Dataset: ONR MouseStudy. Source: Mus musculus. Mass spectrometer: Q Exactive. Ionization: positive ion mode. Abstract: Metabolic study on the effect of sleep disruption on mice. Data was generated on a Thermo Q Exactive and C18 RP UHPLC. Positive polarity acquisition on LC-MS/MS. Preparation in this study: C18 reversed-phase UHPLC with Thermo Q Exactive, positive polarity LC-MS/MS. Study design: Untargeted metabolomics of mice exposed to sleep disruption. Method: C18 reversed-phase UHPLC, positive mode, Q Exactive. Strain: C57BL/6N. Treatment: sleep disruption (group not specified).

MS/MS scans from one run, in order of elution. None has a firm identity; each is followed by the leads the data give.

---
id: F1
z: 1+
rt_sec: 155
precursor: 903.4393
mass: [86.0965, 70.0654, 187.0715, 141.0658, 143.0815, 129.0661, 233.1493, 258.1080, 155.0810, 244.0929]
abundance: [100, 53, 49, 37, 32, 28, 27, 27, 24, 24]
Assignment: By mass alone: 141.0658 C6H9N2O2+, 86.0965 C5H12N+, 70.0654 C4H8N+. Commonly read as 86.0965 (leucine or isoleucine immonium), 70.0654 (proline immonium), though other structures fit. Formula: undetermined. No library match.

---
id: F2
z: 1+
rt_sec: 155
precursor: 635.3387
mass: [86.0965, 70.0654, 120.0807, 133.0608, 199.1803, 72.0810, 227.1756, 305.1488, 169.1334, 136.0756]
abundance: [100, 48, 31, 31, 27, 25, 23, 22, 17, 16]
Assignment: Likely formula C30H46N6O9 ([M+H]+, ion C30H47N6O9+).
Assigned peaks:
  305.1488: C16H21N2O4+
  227.1756: C12H23N2O2+
  199.1803: C11H23N2O+
  169.1334: C9H17N2O+
  136.0756: C8H10NO+
  133.0608: C4H9N2O3+
  120.0807: C8H10N+
  86.0965: C5H12N+
  72.0810: C4H10N+
  70.0654: C4H8N+

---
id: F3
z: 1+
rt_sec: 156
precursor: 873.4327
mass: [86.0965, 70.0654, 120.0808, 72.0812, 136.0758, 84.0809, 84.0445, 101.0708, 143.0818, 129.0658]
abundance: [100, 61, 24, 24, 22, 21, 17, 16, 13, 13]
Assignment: By mass alone: 129.0658 C5H9N2O2+, 120.0808 C8H10N+, 101.0708 C4H9N2O+, 86.0965 C5H12N+, 84.0809 C5H10N+, 84.0445 C4H6NO+, 72.0812 C4H10N+, 70.0654 C4H8N+. Commonly read as 120.0808 (phenylalanine immonium), 86.0965 (leucine or isoleucine immonium), 84.0809 (lysine or pipecolate immonium), though other structures fit. Formula: undetermined. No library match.

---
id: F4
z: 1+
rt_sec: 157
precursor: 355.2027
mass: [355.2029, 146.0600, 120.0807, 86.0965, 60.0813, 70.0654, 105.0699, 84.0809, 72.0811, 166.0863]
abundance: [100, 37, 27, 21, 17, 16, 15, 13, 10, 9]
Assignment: Likely formula C21H27N2O3 ([M]+, ion C21H27N2O3+).
Chance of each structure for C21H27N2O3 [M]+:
  C[N+](C)(C)C(Cc1ccccc1)C(=O)NC(Cc1ccccc1)C(=O)O (in silico) 0.22
  other 0.78
Assigned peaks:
  355.2029: C21H27N2O3+ precursor
  166.0863: C9H12NO2+ loss of C12H15NO
  146.0600: C9H8NO+
  120.0807: C8H10N+
  105.0699: C8H9+
  86.0965: C5H12N+
  84.0809: C5H10N+
  72.0811: C4H10N+
  70.0654: C4H8N+
  60.0813: C3H10N+

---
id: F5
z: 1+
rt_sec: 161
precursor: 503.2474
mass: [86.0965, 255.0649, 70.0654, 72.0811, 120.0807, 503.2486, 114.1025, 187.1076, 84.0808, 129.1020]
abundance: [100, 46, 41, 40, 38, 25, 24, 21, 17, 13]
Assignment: By mass alone: 120.0807 C8H10N+, 86.0965 C5H12N+, 84.0808 C5H10N+, 72.0811 C4H10N+, 70.0654 C4H8N+. Commonly read as 120.0807 (phenylalanine immonium), 86.0965 (leucine or isoleucine immonium), 84.0808 (lysine or pipecolate immonium), though other structures fit. Formula: undetermined. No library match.

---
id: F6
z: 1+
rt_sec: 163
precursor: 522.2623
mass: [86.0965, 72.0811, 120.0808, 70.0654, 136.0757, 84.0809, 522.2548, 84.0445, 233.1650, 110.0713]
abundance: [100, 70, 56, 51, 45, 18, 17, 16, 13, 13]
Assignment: By mass alone: 120.0808 C8H10N+, 86.0965 C5H12N+, 84.0809 C5H10N+, 84.0445 C4H6NO+, 72.0811 C4H10N+, 70.0654 C4H8N+. Commonly read as 120.0808 (phenylalanine immonium), 86.0965 (leucine or isoleucine immonium), 84.0809 (lysine or pipecolate immonium), though other structures fit. Formula: undetermined. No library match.

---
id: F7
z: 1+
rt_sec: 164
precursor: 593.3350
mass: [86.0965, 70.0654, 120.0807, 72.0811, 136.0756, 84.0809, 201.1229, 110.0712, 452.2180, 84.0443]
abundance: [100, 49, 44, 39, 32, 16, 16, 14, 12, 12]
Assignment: By mass alone: 120.0807 C8H10N+, 86.0965 C5H12N+, 84.0809 C5H10N+, 84.0443 C4H6NO+, 72.0811 C4H10N+, 70.0654 C4H8N+. Commonly read as 120.0807 (phenylalanine immonium), 86.0965 (leucine or isoleucine immonium), 84.0809 (lysine or pipecolate immonium), though other structures fit. Formula: undetermined. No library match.

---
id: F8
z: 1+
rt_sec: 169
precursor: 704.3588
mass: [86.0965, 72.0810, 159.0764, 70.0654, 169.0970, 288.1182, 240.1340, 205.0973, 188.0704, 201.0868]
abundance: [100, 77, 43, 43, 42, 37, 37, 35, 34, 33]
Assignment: Likely formula C33H49N7O10 ([M+H]+, ion C33H50N7O10+).
Assigned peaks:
  288.1182: C11H18N3O6+
  240.1340: C11H18N3O3+
  205.0973: C11H13N2O2+
  201.0868: C8H13N2O4+
  188.0704: C11H10NO2+
  169.0970: C8H13N2O2+
  159.0764: C6H11N2O3+
  86.0965: C5H12N+
  72.0810: C4H10N+
  70.0654: C4H8N+

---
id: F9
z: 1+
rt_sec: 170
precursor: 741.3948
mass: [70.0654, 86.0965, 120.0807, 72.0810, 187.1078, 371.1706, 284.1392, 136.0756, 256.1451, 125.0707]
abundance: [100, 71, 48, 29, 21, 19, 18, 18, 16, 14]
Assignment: Likely formula C36H52N8O9 ([M+H]+, ion C36H53N8O9+). A better scan would help confirm this.
Assigned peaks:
  284.1392: C16H18N3O2+
  256.1451: C15H18N3O+
  187.1078: C8H15N2O3+
  136.0756: C8H10NO+
  125.0707: C6H9N2O+
  120.0807: C8H10N+
  86.0965: C5H12N+
  72.0810: C4H10N+
  70.0654: C4H8N+

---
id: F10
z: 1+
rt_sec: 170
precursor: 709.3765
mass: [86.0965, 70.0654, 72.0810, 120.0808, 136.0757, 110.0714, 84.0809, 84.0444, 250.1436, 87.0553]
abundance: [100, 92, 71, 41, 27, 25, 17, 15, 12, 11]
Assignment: By mass alone: 120.0808 C8H10N+, 87.0553 C3H7N2O+, 86.0965 C5H12N+, 84.0809 C5H10N+, 84.0444 C4H6NO+, 72.0810 C4H10N+, 70.0654 C4H8N+. Commonly read as 120.0808 (phenylalanine immonium), 86.0965 (leucine or isoleucine immonium), 84.0809 (lysine or pipecolate immonium), though other structures fit. Formula: undetermined. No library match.

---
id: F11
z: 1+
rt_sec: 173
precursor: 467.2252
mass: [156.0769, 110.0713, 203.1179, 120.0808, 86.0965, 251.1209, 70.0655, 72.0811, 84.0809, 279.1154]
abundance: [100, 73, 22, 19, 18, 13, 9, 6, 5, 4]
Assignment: By mass alone: 120.0808 C8H10N+, 86.0965 C5H12N+, 72.0811 C4H10N+, 70.0655 C4H8N+. Commonly read as 120.0808 (phenylalanine immonium), 86.0965 (leucine or isoleucine immonium), though other structures fit. Formula: undetermined. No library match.

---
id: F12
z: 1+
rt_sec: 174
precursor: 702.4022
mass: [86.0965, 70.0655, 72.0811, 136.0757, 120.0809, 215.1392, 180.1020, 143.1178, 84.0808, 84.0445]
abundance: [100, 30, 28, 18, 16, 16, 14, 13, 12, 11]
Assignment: By mass alone: 120.0809 C8H10N+, 86.0965 C5H12N+, 84.0808 C5H10N+, 84.0445 C4H6NO+, 72.0811 C4H10N+, 70.0655 C4H8N+. Commonly read as 120.0809 (phenylalanine immonium), 86.0965 (leucine or isoleucine immonium), 70.0655 (proline immonium), though other structures fit. Formula: undetermined. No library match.

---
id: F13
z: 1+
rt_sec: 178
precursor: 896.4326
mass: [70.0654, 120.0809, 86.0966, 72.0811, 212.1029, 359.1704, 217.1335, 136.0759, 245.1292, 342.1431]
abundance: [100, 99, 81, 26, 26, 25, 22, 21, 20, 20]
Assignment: Best ion formula, uncertain: C42H59N10O12+. What was isolated is the M+1 isotope of that ion.

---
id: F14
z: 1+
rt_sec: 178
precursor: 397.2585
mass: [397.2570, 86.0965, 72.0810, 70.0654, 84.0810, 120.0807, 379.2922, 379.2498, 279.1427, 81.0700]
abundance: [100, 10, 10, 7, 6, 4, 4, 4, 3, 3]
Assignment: Losses from the precursor: H2O to 379.2498. By mass alone: 120.0807 C8H10N+, 86.0965 C5H12N+, 84.0810 C5H10N+, 81.0700 C6H9+, 72.0810 C4H10N+, 70.0654 C4H8N+. Commonly read as 120.0807 (phenylalanine immonium), 86.0965 (leucine or isoleucine immonium), 84.0810 (lysine or pipecolate immonium), though other structures fit. Formula: undetermined. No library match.

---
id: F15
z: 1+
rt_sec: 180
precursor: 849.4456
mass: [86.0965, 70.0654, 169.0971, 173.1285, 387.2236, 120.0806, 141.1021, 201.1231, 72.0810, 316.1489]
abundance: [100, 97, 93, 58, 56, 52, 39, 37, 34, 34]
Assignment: By mass alone: 120.0806 C8H10N+, 86.0965 C5H12N+, 72.0810 C4H10N+, 70.0654 C4H8N+. Commonly read as 120.0806 (phenylalanine immonium), 86.0965 (leucine or isoleucine immonium), 70.0654 (proline immonium), though other structures fit. Formula: undetermined. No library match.

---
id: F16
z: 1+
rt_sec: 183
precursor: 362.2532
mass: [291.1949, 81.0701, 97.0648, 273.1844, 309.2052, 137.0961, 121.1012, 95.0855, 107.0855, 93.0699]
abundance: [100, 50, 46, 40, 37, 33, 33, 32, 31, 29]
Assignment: Tentatively delta14-9-PhytoF, CCC(O)C=CC(O)C1CC(O)C(CCCCCCCC(=O)O)O1 or a related isomer (C18H32O6, [M+NH4]+).
Chance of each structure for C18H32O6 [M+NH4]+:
  delta10-13-PhytoF, CCC1OC(C(O)C=CC(O)CCCCCCCC(=O)O)CC1O 0.06
  delta14-10-PhytoF, CCC(O)C=CC1OC(C(O)CCCCCCCC(=O)O)CC1O 0.06
  delta14-9-PhytoF, CCC(O)C=CC(O)C1CC(O)C(CCCCCCCC(=O)O)O1 0.05
  FA 18:2+4O, CCC(O)C1CC(O)C(C=CC(O)CCCCCCCC(=O)O)O1 0.04
  other 0.79
Assigned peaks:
  309.2052: C18H29O4+ loss of 2 H2O + NH3
  291.1949: C18H27O3+ loss of H9NO3
  273.1844: C18H25O2+ loss of H11NO4
  137.0961: C9H13O+
  121.1012: C9H13+
  107.0855: C8H11+
  97.0648: C6H9O+
  95.0855: C7H11+
  93.0699: C7H9+
  81.0701: C6H9+

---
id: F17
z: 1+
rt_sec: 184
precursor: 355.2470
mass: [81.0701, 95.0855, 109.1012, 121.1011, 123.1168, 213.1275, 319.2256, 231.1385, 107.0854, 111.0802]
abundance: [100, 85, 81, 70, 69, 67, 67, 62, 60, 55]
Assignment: Losses from the precursor: 2 H2O to 319.2256. By mass alone: 123.1168 C9H15+, 121.1011 C9H13+, 109.1012 C8H13+, 107.0854 C8H11+, 95.0855 C7H11+, 81.0701 C6H9+. Formula: undetermined. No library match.

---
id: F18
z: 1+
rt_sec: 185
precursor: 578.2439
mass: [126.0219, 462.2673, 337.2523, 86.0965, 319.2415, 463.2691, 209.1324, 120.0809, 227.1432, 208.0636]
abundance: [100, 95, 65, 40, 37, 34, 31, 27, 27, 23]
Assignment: Tentatively 3-Sulfocholyltaurine, CC(CCC(=O)NCCS(=O)(=O)O)C1CCC2C3C(O)CC4CC(OS(=O)(=O)O)CCC4(C)C3CC(O)C12C or a related isomer (C26H45NO10S2, [M+H-H2O]+).
Chance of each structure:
  3-Sulfocholyltaurine, CC(CCC(=O)NCCS(=O)(=O)O)C1CCC2C3C(O)CC4CC(OS(=O)(=O)O)CCC4(C)C3CC(O)C12C as [M+H-H2O]+ 0.20
  CC(CCC(=O)NCCS(=O)(=O)O)C1CCC2C3C(OS(=O)(=O)O)CC4CC(O)CCC4(C)C3CC(O)C12C as [M+H-H2O]+ 0.07
  CC(CCC(=O)NCCS(=O)(=O)O)C1CCC2C3C(O)C=C4CC(OS(=O)(=O)O)CCC4(C)C3CCC12C as [M+H]+ 0.06
  other 0.67
Assigned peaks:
  462.2673: C22H40NO9+ loss of C4H4S2
  337.2523: C24H33O+
  319.2415: C24H31+
  227.1432: C16H19O+
  209.1324: C16H17+
  208.0636: C7H14NO4S+
  126.0219: C2H8NO3S+
  120.0809: C8H10N+
  86.0965: C5H12N+

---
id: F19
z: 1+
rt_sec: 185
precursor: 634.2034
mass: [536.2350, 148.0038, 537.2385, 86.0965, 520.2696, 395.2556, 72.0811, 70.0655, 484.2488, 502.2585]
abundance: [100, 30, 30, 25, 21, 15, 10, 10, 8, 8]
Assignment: By mass alone: 86.0965 C5H12N+, 72.0811 C4H10N+, 70.0655 C4H8N+. Commonly read as 86.0965 (leucine or isoleucine immonium), though other structures fit. Formula: undetermined. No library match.

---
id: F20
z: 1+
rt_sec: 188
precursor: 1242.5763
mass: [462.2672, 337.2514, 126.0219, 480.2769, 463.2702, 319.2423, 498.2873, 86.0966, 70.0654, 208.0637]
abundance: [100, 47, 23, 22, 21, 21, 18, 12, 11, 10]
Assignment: By mass alone: 86.0966 C5H12N+, 70.0654 C4H8N+. Formula: undetermined. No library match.

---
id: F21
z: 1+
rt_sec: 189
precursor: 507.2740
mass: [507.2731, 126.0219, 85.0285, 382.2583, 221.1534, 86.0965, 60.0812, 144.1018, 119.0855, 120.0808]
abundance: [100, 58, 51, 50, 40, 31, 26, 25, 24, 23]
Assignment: Likely formula C23H42N2O8S ([M+H]+, ion C23H43N2O8S+).
Chance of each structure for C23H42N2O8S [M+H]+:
  C[N+](C)(C)CC(CC(=O)[O-])OC(=O)CCCCCCCC=CCCCC(=O)NCCS(=O)(=O)O (in silico) 0.11
  other 0.89
Assigned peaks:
  507.2731: C23H43N2O8S+ precursor
  382.2583: C21H36NO5+ loss of C2H7NO3S
  221.1534: C14H21O2+
  144.1018: C7H14NO2+
  126.0219: C2H8NO3S+
  120.0808: C8H10N+
  119.0855: C9H11+
  86.0965: C5H12N+
  85.0285: C4H5O2+
  60.0812: C3H10N+

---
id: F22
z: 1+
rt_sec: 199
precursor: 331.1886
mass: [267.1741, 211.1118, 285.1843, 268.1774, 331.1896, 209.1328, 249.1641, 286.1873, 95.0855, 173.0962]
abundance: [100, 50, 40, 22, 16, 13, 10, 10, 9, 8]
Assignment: Tentatively 15-Hydroxy-7-oxodehydroabietic acid, CC(C)(O)c1ccc2c(c1)C(=O)CC1C(C)(C(=O)O)CCCC21C or a related isomer (C20H26O4, [M+H]+). Class: Prenol lipids.
Chance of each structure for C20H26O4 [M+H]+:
  15-Hydroxy-7-oxodehydroabietic acid, CC(C)(O)c1ccc2c(c1)C(=O)CC1C(C)(C(=O)O)CCCC21C 0.24
  C=C(CO)c1ccc2c(c1)C(O)CC1C(C)(C(=O)O)CCCC21C 0.12
  other 0.64
Assigned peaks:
  331.1896: C20H27O4+ precursor
  285.1843: C19H25O2+ loss of CH2O2
  267.1741: C19H23O+ loss of CH2O2 + H2O
  249.1641: C19H21+ loss of CH6O4
  211.1118: C15H15O+ loss of C5H12O3
  209.1328: C16H17+ loss of C4H10O4
  173.0962: C12H13O+ loss of C8H14O3
  95.0855: C7H11+

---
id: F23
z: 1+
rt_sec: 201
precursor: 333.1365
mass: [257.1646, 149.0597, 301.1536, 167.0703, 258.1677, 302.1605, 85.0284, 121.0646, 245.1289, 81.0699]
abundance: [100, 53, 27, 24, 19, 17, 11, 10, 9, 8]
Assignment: By mass alone: 85.0284 C4H5O2+, 81.0699 C6H9+. Formula candidates: C18H22ClN2O2+, score 0.35; C17H22N2O3P+, score 0.20. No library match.

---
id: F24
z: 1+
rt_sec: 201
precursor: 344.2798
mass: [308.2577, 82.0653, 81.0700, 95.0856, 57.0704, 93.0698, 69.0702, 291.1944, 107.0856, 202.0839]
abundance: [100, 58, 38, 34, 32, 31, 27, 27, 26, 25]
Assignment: Best ion formula, uncertain: C19H38NO4+.
Assigned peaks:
  308.2577: C19H34NO2+ loss of 2 H2O
  107.0856: C8H11+
  95.0856: C7H11+
  93.0698: C7H9+
  82.0653: C5H8N+
  81.0700: C6H9+
  69.0702: C5H9+
  57.0704: C4H9+

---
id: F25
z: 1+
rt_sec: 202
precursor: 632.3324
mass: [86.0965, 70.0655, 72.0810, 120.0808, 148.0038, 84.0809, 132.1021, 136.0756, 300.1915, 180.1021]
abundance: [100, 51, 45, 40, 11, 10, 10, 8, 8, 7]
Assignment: By mass alone: 120.0808 C8H10N+, 86.0965 C5H12N+, 84.0809 C5H10N+, 72.0810 C4H10N+, 70.0655 C4H8N+. Commonly read as 120.0808 (phenylalanine immonium), 86.0965 (leucine or isoleucine immonium), 70.0655 (proline immonium), though other structures fit. Formula: undetermined. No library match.

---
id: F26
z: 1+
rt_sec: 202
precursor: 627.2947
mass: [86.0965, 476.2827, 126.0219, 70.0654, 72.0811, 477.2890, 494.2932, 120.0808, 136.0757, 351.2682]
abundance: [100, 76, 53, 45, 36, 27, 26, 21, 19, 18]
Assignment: By mass alone: 120.0808 C8H10N+, 86.0965 C5H12N+, 72.0811 C4H10N+, 70.0654 C4H8N+. Commonly read as 120.0808 (phenylalanine immonium), 70.0654 (proline immonium), though other structures fit. Formula: undetermined. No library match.

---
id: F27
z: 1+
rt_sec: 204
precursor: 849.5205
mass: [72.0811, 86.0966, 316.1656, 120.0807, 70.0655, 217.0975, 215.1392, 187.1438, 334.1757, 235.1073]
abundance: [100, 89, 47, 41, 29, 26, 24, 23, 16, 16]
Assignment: By mass alone: 120.0807 C8H10N+, 86.0966 C5H12N+, 72.0811 C4H10N+, 70.0655 C4H8N+. Commonly read as 120.0807 (phenylalanine immonium), 86.0966 (leucine or isoleucine immonium), 70.0655 (proline immonium), though other structures fit. Formula: undetermined. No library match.

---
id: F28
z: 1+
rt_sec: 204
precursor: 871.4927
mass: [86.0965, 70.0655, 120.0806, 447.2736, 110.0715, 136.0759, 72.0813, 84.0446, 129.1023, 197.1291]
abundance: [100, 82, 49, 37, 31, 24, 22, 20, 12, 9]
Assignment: By mass alone: 120.0806 C8H10N+, 86.0965 C5H12N+, 84.0446 C4H6NO+, 72.0813 C4H10N+, 70.0655 C4H8N+. Commonly read as 120.0806 (phenylalanine immonium), 86.0965 (leucine or isoleucine immonium), 84.0446 (glutamate or glutamine fragment), though other structures fit. Formula: undetermined. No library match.

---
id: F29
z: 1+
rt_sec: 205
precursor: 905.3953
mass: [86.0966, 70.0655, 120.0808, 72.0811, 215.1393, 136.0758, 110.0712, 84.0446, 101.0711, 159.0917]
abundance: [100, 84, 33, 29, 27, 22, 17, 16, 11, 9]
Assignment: By mass alone: 159.0917 C10H11N2+, 120.0808 C8H10N+, 101.0711 C4H9N2O+, 86.0966 C5H12N+, 84.0446 C4H6NO+, 72.0811 C4H10N+, 70.0655 C4H8N+. Commonly read as 120.0808 (phenylalanine immonium), 86.0966 (leucine or isoleucine immonium), 84.0446 (glutamate or glutamine fragment), though other structures fit. Formula: undetermined. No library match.

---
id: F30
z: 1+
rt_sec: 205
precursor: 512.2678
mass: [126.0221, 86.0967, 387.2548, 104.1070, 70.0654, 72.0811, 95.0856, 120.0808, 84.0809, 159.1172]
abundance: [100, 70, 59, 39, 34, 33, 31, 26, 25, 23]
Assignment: Likely formula C26H41NO7S ([M+H]+, ion C26H42NO7S+). Class: Steroids and steroid derivatives.
Assigned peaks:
  159.1172: C12H15+
  126.0221: C2H8NO3S+
  120.0808: C8H10N+
  104.1070: C5H14NO+
  95.0856: C7H11+
  86.0967: C5H12N+
  84.0809: C5H10N+
  72.0811: C4H10N+
  70.0654: C4H8N+
